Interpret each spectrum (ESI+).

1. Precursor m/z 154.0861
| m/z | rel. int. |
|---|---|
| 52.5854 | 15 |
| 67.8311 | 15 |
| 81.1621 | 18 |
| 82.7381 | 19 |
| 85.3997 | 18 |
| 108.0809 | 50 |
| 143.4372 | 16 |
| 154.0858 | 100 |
The ion is C8H12NO2+. A better scan would help confirm this. Elutes at 17.4 min. Energy setting: 50.

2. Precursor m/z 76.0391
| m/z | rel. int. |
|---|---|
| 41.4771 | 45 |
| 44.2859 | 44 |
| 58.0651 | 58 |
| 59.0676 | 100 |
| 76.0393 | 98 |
Tentative composition C2H6NO2+. Much of the strong signal is not assigned to this ion. Elutes at 17.4 min. Energy setting: 50.

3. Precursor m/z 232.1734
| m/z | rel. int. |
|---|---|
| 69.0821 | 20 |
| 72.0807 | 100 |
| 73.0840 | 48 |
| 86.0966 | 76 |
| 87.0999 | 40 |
[M+H]+ of C11H22N2O3; a weak lead is ValylIsoleucine, CCC(C)C(NC(=O)C(N)C(C)C)C(=O)O or something close to it. Class: Carboxylic acids and derivatives. What was isolated is the M+1 isotope of that ion. Elutes at 17.4 min. Energy setting: 50.

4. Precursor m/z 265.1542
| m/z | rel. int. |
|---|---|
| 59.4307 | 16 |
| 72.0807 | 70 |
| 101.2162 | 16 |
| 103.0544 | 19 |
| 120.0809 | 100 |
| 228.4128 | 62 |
[M+H]+ of C14H20N2O3; probably Phenylalanylvaline, CC(C)C(NC(=O)C(N)Cc1ccccc1)C(=O)O or a near isomer. Class: Carboxylic acids and derivatives. Elutes at 17.4 min. Energy setting: 50.
Annotated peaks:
- 72.0807 C4H10N+
- 103.0544 C8H7+
- 120.0809 C8H10N+
Structure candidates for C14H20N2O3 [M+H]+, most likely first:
- Phenylalanylvaline, CC(C)C(NC(=O)C(N)Cc1ccccc1)C(=O)O (78%)
- something else (22%)

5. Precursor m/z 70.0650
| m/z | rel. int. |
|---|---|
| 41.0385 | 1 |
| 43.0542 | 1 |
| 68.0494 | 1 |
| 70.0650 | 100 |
The ion is C4H8N+. Elutes at 17.4 min. Energy setting: 50.
Annotated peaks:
- 41.0385 C3H5+
- 43.0542 C3H7+
- 70.0650 C4H8N+ precursor

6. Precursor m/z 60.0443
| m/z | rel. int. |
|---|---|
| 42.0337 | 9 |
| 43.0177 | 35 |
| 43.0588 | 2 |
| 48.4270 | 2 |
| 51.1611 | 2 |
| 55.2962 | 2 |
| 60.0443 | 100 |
Likely formula C2H5NO ([M+H]+, ion C2H6NO+). Elutes at 17.4 min. Energy setting: 50.
Annotated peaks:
- 42.0337 C2H4N+
- 43.0177 C2H3O+
- 60.0443 C2H6NO+ precursor
Structure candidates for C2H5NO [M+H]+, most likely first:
- Acetamide, CC(N)=O (45%)
- something else (55%)

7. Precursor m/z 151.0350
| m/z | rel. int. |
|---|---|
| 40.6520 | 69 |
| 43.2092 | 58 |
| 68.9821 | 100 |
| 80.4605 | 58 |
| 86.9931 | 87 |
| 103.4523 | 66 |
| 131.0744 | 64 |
Reads as magnesium adduct ion (MgC5H7N2O2+). A better scan would help confirm this. The spectrum may be mixed. Elutes at 17.4 min. Energy setting: 50.

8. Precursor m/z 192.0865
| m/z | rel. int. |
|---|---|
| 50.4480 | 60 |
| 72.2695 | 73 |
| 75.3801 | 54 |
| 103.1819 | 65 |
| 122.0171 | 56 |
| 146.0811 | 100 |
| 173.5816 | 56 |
The ion is C7H14NO5+. A better scan would help confirm this. Much of the strong signal is not assigned to this ion. Elutes at 17.4 min. Energy setting: 50.

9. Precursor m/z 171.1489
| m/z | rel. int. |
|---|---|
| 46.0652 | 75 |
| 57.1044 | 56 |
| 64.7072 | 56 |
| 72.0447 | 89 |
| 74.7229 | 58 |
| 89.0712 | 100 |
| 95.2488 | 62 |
[M+H]+ of C9H18N2O; best candidate, uncertain: 3-Cyclohexyl-1,1-dimethylurea, CN(C)C(=O)NC1CCCCC1. Class: Organic carbonic acids and derivatives. Elutes at 17.4 min. Energy setting: 50.
Annotated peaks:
- 46.0652 C2H8N+
- 72.0447 C3H6NO+
- 89.0712 C3H9N2O+
Structure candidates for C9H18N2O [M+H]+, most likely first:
- 3-Cyclohexyl-1,1-dimethylurea, CN(C)C(=O)NC1CCCCC1 (65%)
- something else (35%)

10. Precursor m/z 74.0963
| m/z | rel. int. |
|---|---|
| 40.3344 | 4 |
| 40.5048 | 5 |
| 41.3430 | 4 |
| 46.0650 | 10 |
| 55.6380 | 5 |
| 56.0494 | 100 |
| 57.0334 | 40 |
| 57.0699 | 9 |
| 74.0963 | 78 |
Likely formula C4H11N ([M+H]+, ion C4H12N+). The spectrum may be mixed. Elutes at 17.4 min. Energy setting: 50.

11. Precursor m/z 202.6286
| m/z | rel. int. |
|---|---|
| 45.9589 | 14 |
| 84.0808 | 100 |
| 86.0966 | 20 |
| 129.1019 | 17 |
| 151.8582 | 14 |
No confident formula. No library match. Elutes at 17.4 min. Energy setting: 50.

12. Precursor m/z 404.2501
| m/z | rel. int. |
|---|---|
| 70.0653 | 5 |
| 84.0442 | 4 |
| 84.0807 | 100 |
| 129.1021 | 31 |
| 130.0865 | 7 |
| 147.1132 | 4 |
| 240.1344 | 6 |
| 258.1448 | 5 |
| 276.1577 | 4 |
[M+H]+ of C17H33N5O6; a weak lead is lysylglutamyllysine, NCCCCC(N)C(=O)NC(CCC(=O)O)C(=O)NC(CCCCN)C(=O)O or something close to it. Class: Polypeptides. Elutes at 17.4 min. Energy setting: 50.
Annotated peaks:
- 70.0653 C4H8N+
- 84.0807 C5H10N+
- 129.1021 C6H13N2O+
- 130.0865 C6H12NO2+
- 147.1132 C6H15N2O2+
- 240.1344 C11H18N3O3+
- 258.1448 C11H20N3O4+
Structure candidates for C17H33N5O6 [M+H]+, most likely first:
- lysylglutamyllysine, NCCCCC(N)C(=O)NC(CCC(=O)O)C(=O)NC(CCCCN)C(=O)O (66%)
- glutamyllysyllysine, NCCCCC(NC(=O)C(CCCCN)NC(=O)C(N)CCC(=O)O)C(=O)O (4%)
- something else (30%)

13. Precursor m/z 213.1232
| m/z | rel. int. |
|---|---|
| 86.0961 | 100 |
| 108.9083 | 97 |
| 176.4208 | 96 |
The ion is C10H17N2O3+. A better scan would help confirm this. Much of the strong signal is not assigned to this ion. Elutes at 17.5 min. Energy setting: 50.

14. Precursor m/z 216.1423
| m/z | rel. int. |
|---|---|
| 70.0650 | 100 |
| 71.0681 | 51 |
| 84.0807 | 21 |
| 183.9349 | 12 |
[M+H]+ of C10H18N2O3; probably H-Pro-Val-OH, CC(C)C(NC(=O)C1CCCN1)C(=O)O or a near isomer. Class: Carboxylic acids and derivatives. What was isolated is the M+1 isotope of that ion. Elutes at 17.5 min. Energy setting: 50.

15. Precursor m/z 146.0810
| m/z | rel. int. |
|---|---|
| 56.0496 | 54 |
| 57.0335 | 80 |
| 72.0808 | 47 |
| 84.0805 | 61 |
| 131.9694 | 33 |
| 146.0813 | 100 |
Likely formula C6H11NO3 ([M+H]+, ion C6H12NO3+). Elutes at 17.5 min. Energy setting: 50.
Annotated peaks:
- 56.0496 C3H6N+
- 57.0335 C3H5O+
- 72.0808 C4H10N+
- 84.0805 C5H10N+
- 146.0813 C6H12NO3+ precursor

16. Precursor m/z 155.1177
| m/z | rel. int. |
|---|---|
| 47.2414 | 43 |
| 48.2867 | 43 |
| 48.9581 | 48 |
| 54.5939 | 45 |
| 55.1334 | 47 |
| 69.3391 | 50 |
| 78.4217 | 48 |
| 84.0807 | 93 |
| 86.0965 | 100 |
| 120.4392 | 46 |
Likely formula C8H14N2O ([M+H]+, ion C8H15N2O+). Much of the strong signal is not assigned to this ion. Elutes at 17.5 min. Energy setting: 50.

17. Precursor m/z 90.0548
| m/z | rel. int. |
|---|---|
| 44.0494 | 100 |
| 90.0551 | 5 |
[M+H]+ of C3H7NO2; best candidate, uncertain: Alanine, CC(N)C(=O)O. Class: Carboxylic acids and derivatives. Elutes at 17.5 min. Energy setting: 50.
Annotated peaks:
- 44.0494 C2H6N+
- 90.0551 C3H8NO2+ precursor
Structure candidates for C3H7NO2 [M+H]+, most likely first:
- Alanine, CC(N)C(=O)O (51%)
- Sarcosine, CNCC(=O)O (13%)
- something else (36%)

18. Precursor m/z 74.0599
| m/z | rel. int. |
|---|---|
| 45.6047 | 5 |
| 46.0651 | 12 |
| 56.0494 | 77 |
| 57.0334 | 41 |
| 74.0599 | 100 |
Likely formula C3H7NO ([M+H]+, ion C3H8NO+). Elutes at 17.5 min. Energy setting: 50.
Annotated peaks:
- 46.0651 C2H8N+
- 56.0494 C3H6N+
- 57.0334 C3H5O+
- 74.0599 C3H8NO+ precursor
Structure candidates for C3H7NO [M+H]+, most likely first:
- Aminoacetone, CC(=O)CN (39%)
- Propanamide, CCC(N)=O (9%)
- 2-aminoprop-2-en-1-ol, C=C(N)CO (3%)
- something else (49%)

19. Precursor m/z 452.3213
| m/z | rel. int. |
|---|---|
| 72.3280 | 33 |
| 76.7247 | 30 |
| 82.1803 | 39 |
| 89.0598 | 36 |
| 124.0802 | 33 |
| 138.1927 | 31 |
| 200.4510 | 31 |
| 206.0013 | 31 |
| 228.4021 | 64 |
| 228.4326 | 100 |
Tentative composition C22H46NO8+. A better scan would help confirm this. Much of the strong signal is not assigned to this ion. Elutes at 17.5 min. Energy setting: 50.

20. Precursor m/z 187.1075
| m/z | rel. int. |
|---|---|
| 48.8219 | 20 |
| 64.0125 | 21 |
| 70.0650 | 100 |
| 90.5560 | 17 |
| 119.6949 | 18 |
Likely formula C8H14N2O3 ([M+H]+, ion C8H15N2O3+). A better scan would help confirm this. Elutes at 17.5 min. Energy setting: 50.
Annotated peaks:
- 70.0650 C4H8N+
Structure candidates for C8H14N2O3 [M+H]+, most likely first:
- Alanyl-proline, CC(N)C(=O)N1CCCC1C(=O)O (10%)
- Methyl prolylglycinate, COC(=O)CNC(=O)C1CCCN1 (5%)
- something else (85%)

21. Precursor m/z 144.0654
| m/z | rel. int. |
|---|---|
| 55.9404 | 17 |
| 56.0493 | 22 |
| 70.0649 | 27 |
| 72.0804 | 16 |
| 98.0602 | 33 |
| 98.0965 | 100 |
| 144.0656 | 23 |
Likely formula C6H9NO3 ([M+H]+, ion C6H10NO3+). The spectrum may be mixed. Elutes at 17.5 min. Energy setting: 50.

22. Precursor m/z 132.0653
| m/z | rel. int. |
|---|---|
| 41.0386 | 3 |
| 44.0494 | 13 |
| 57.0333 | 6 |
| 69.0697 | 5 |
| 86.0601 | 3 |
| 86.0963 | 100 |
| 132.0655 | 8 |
The ion is C5H10NO3+. Much of the strong signal is not assigned to this ion. The spectrum may be mixed. Elutes at 17.5 min. Energy setting: 50.

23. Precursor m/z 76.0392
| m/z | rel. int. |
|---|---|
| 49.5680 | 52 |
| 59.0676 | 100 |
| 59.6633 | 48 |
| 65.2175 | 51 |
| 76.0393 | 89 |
Tentative composition C2H6NO2+. A better scan would help confirm this. Much of the strong signal is not assigned to this ion. Elutes at 17.5 min. Energy setting: 50.

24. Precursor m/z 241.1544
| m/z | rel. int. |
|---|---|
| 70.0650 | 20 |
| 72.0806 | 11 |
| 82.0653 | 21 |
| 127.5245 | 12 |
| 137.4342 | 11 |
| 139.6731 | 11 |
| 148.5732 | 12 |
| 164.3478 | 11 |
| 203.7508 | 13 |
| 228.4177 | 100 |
Likely formula C12H20N2O3 ([M+H]+, ion C12H21N2O3+). Much of the strong signal is not assigned to this ion. Elutes at 17.5 min. Energy setting: 50.

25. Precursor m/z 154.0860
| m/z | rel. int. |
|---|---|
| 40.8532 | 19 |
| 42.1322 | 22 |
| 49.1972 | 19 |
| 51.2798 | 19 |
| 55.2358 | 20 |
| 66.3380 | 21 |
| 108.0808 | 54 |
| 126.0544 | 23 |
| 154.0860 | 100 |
The ion is C8H12NO2+. A better scan would help confirm this. Elutes at 17.5 min. Energy setting: 50.

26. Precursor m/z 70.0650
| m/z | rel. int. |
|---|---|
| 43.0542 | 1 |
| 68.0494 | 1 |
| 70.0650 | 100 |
The ion is C4H8N+. Elutes at 17.5 min. Energy setting: 50.

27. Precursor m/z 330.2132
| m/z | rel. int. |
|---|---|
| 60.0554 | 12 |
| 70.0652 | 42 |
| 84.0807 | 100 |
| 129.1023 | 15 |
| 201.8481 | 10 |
Likely formula C14H27N5O4 ([M+H]+, ion C14H28N5O4+). Elutes at 17.5 min. Energy setting: 50.
Annotated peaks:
- 70.0652 C4H8N+
- 84.0807 C5H10N+
- 129.1023 C6H13N2O+

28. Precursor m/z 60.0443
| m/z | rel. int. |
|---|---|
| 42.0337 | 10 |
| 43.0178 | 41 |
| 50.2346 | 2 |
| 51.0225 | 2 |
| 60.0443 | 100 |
The ion is C2H6NO+. Elutes at 17.5 min. Energy setting: 50.
Annotated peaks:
- 42.0337 C2H4N+
- 43.0178 C2H3O+
- 60.0443 C2H6NO+ precursor

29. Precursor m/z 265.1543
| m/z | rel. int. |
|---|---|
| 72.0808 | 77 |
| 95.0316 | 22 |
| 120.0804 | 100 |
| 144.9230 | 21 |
Likely formula C14H20N2O3 ([M+H]+, ion C14H21N2O3+). Class: Carboxylic acids and derivatives. Elutes at 17.5 min. Energy setting: 50.
Annotated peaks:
- 72.0808 C4H10N+
- 120.0804 C8H10N+
Structure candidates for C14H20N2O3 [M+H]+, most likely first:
- Valylphenylalanine, CC(C)C(N)C(=O)NC(Cc1ccccc1)C(=O)O (16%)
- Phenylalanylvaline, CC(C)C(NC(=O)C(N)Cc1ccccc1)C(=O)O (5%)
- something else (79%)

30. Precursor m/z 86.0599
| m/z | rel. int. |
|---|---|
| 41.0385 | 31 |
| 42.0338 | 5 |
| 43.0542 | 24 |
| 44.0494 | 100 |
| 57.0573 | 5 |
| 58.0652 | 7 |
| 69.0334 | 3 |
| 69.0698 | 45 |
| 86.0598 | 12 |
Likely formula C4H7NO ([M+H]+, ion C4H8NO+). The spectrum may be mixed. Elutes at 17.5 min. Energy setting: 50.
Annotated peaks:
- 41.0385 C3H5+
- 42.0338 C2H4N+
- 43.0542 C3H7+
- 44.0494 C2H6N+
- 58.0652 C3H8N+
- 86.0598 C4H8NO+ precursor
Structure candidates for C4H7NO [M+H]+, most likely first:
- pyrrolidin-3-one, O=C1CCNC1 (10%)
- 2-methylazetidin-3-one, CC1NCC1=O (3%)
- something else (87%)

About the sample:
MS platform: Thermo Orbitrap Exploris 240
Run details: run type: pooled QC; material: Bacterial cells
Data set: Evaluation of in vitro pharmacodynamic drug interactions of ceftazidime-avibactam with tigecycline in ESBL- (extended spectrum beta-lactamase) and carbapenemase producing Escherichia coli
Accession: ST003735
